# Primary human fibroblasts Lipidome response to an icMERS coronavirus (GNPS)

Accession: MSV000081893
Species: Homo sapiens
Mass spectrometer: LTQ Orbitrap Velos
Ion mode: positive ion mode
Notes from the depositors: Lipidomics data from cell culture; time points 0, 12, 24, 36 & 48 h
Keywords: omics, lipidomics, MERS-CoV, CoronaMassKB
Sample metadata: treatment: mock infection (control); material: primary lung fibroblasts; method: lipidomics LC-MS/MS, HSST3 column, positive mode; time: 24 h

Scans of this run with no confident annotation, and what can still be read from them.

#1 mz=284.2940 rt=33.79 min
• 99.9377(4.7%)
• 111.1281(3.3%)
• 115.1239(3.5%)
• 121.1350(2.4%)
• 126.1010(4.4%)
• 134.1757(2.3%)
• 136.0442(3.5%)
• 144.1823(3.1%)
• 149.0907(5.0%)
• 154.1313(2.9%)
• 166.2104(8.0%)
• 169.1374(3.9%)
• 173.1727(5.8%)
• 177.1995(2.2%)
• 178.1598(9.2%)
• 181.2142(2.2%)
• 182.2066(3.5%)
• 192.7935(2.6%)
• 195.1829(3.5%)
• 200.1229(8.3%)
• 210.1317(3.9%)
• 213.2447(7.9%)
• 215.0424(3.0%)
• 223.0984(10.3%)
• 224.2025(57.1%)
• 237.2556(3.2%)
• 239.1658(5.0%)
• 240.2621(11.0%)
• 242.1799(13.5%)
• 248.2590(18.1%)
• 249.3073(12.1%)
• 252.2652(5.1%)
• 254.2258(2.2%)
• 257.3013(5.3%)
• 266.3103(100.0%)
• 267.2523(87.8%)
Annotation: Best ion formula, uncertain: C18H38NO+.

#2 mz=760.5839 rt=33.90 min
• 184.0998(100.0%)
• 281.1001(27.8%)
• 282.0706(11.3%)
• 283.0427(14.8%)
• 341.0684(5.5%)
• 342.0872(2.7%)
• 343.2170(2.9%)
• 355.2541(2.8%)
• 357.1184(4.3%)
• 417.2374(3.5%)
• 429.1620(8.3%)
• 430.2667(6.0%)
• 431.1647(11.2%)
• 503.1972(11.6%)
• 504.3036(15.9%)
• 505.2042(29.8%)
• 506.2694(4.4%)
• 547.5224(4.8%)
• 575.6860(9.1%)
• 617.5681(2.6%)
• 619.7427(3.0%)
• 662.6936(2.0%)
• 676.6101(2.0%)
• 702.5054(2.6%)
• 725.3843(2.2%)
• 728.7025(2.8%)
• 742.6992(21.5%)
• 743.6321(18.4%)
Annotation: Best ion formula, uncertain: C42H83NO8P+.

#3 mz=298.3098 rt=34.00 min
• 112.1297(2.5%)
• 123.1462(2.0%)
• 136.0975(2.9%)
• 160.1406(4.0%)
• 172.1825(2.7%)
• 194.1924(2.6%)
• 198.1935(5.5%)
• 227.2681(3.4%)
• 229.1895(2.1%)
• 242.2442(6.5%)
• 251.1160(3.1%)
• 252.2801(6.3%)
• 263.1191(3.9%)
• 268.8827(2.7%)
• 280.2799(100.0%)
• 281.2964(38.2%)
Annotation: Best ion formula, uncertain: C19H40NO+.

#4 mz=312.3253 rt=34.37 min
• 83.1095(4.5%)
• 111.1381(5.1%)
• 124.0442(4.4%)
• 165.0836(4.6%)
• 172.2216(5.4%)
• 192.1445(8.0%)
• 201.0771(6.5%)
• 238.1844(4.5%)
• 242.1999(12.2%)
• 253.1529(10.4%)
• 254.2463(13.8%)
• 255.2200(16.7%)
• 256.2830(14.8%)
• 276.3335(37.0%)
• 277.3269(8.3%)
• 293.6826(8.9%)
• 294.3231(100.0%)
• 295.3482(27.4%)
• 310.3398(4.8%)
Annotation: Best ion formula, uncertain: C20H42NO+. This scan alone may not settle the call.

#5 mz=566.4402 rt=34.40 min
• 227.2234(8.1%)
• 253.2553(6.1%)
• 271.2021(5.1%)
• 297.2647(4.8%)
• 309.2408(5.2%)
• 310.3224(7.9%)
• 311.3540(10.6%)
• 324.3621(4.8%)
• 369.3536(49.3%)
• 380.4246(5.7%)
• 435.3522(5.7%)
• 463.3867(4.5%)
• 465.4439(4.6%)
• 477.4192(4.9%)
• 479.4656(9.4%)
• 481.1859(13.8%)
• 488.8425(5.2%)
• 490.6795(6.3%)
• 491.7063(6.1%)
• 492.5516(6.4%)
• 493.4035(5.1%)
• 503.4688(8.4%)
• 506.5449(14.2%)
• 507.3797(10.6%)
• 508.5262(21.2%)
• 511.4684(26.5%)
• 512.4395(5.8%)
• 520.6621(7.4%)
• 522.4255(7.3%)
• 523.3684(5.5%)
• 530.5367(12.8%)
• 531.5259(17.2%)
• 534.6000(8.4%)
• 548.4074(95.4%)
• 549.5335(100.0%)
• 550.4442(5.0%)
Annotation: Best ion formula, uncertain: C33H60NO6+.

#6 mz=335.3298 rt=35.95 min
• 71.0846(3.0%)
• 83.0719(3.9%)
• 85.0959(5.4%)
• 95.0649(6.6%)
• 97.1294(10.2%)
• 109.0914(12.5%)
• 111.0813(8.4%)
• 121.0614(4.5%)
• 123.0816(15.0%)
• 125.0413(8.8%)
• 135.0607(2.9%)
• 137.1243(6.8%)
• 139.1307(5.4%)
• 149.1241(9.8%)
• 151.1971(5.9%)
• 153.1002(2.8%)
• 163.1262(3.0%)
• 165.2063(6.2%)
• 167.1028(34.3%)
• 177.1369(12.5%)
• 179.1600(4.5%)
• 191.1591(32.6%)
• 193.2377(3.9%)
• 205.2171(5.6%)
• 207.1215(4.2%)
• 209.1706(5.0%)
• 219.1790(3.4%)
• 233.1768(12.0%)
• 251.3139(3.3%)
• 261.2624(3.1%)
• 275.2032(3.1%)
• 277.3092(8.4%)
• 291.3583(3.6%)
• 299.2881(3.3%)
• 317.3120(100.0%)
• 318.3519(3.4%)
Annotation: Composition C23H43O+; not identified further. This scan alone may not settle the call. Much of the strong signal is not assigned to this ion.

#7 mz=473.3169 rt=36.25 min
• 305.1295(10.0%) [C17H22O3P+]
• 361.1917(100.0%) [C21H30O3P+]
• 417.2538(47.3%) [C25H38O3P+]
• 473.3167(5.8%) [precursor]
Annotation: C29H46O3P+; most likely C29H45O3P as [M+H]+. No structure assigned. (p = 0.70).
Ranked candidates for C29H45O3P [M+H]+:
30% CC(C)(C)c1ccc(OP(C)(=O)Oc2ccc(C(C)(C)C)cc2C(C)(C)C)c(C(C)(C)C)c1
11% bis(2,4-ditert-butylphenyl) methyl phosphite, COP(Oc1ccc(C(C)(C)C)cc1C(C)(C)C)Oc1ccc(C(C)(C)C)cc1C(C)(C)C
4% Cc1cc(C(C)(C)C)c(OP(O)Oc2ccc(C(C)(C)C)cc2C(C)(C)C)c(C(C)(C)C)c1
3% Cc1cc(C(C)(C)C)cc(C(C)(C)C)c1OP(O)Oc1ccc(C(C)(C)C)cc1C(C)(C)C
52% other

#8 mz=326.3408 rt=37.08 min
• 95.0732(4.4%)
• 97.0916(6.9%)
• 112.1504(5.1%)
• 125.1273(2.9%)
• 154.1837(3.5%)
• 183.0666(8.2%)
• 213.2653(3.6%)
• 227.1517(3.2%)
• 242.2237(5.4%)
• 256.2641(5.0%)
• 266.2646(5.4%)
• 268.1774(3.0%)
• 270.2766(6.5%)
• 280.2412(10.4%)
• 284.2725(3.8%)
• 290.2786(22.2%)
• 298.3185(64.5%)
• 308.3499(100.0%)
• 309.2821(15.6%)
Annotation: Best ion formula, uncertain: C21H44NO+. This scan alone may not settle the call.

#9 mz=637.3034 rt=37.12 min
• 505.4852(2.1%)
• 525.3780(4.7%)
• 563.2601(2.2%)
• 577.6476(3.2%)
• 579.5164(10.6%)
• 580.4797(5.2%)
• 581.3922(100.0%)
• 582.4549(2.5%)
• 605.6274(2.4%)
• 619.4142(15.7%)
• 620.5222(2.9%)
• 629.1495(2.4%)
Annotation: Best ion formula, uncertain: C33H51O8P2+. This scan alone may not settle the call. Much of the strong signal is not assigned to this ion.

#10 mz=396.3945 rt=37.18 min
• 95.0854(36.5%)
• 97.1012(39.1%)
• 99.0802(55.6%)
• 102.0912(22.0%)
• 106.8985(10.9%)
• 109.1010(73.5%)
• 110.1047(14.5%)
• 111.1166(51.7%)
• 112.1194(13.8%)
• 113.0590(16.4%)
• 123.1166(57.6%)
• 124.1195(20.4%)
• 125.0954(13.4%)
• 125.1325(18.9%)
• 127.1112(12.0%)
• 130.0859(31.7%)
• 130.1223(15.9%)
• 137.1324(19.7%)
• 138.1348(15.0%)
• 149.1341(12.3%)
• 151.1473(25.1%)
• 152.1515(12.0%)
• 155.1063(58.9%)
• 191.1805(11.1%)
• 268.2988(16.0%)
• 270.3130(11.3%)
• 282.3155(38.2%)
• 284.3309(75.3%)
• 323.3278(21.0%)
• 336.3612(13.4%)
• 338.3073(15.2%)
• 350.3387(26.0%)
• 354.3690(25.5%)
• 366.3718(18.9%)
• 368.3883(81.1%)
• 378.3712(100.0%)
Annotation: Small ions: 155.1063 C9H15O2+, 151.1473 C11H19+, 137.1324 C10H17+, 130.1223 C7H16NO+, 130.0859 C6H12NO2+, 125.1325 C9H17+, 123.1166 C9H15+, 111.1166 C8H15+, 109.1010 C8H13+, 102.0912 C5H12NO+, 99.0802 C6H11O+, 97.1012 C7H13+, 95.0854 C7H11+. Formula: undetermined. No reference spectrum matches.

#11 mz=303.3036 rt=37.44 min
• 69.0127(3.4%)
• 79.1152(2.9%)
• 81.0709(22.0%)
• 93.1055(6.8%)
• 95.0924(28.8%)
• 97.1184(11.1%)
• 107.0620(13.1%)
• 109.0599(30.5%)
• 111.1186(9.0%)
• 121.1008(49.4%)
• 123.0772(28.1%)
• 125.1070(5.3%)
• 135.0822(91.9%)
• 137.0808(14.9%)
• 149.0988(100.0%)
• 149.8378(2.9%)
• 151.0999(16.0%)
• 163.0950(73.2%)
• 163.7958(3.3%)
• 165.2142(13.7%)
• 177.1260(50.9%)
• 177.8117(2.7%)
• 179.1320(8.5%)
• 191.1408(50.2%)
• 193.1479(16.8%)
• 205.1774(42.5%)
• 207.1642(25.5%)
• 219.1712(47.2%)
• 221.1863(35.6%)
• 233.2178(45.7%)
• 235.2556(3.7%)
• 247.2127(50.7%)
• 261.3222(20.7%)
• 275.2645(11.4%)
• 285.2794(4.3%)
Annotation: Best ion formula, uncertain: C22H39+. This scan alone may not settle the call. Much of the strong signal is not assigned to this ion.

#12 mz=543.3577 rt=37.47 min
• 225.0670(6.4%) [C11H14O3P+]
• 281.1294(3.7%)
• 319.1087(5.7%) [C17H20O4P+]
• 375.1709(39.3%) [C21H28O4P+]
• 413.2230(2.2%)
• 431.2334(100.0%) [C25H36O4P+]
• 469.2852(2.1%)
• 487.2960(16.5%) [C29H44O4P+]
Annotation: C33H52O4P+; most likely C33H51O4P as [M+H]+. No structure assigned. (p = 0.90)

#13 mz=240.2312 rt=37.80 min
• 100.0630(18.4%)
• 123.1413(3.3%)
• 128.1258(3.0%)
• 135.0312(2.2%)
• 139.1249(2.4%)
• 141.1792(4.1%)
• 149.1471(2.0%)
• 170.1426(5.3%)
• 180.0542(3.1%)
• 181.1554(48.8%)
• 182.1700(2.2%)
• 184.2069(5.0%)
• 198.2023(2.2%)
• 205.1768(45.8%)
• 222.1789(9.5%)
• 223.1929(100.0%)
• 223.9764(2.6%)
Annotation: Best ion formula, uncertain: C15H30NO+. Much of the strong signal is not assigned to this ion.

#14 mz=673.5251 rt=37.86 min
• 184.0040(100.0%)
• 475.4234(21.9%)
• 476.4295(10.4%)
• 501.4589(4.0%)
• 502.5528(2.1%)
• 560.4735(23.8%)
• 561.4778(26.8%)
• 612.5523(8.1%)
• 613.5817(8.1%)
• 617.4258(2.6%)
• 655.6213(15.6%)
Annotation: Composition C37H74N2O6P+; not identified further. This scan alone may not settle the call.

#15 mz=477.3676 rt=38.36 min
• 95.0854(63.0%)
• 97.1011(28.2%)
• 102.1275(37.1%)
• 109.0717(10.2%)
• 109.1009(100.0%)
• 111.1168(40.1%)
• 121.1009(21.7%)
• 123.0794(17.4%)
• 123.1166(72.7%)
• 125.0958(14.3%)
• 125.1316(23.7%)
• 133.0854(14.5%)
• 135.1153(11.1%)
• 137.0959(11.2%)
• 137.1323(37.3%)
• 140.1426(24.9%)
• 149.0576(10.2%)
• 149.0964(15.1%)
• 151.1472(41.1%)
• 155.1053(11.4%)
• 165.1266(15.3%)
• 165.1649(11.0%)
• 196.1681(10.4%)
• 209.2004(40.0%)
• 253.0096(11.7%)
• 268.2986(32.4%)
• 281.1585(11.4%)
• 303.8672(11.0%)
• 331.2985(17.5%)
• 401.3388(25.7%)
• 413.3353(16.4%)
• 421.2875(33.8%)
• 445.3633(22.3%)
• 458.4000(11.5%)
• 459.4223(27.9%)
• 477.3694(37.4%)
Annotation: Small ions: 151.1472 C11H19+, 149.0964 C10H13O+, 140.1426 C9H18N+, 137.1323 C10H17+, 137.0959 C9H13O+, 125.1316 C9H17+, 125.0958 C8H13O+, 123.1166 C9H15+, 121.1009 C9H13+, 111.1168 C8H15+, 109.1009 C8H13+, 102.1275 C6H16N+, 97.1011 C7H13+, 95.0854 C7H11+. Formula candidates: C28H49N2O4+ (86% of fragment height). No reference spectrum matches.

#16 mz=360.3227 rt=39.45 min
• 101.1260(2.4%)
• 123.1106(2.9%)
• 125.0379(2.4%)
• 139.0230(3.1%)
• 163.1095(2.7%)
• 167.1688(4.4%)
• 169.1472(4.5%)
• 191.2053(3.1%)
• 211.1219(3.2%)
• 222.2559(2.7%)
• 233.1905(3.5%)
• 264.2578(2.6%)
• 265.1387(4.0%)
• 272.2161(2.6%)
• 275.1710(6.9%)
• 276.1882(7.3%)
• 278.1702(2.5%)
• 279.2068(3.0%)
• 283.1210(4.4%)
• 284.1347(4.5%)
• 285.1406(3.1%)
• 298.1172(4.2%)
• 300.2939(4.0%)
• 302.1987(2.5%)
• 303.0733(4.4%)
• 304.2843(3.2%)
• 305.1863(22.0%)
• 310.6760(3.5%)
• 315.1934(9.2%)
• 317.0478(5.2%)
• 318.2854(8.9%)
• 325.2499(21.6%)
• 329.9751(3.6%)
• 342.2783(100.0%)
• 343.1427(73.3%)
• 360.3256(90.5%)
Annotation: Best ion formula, uncertain: C24H42NO+. This scan alone may not settle the call. Much of the strong signal is not assigned to this ion.
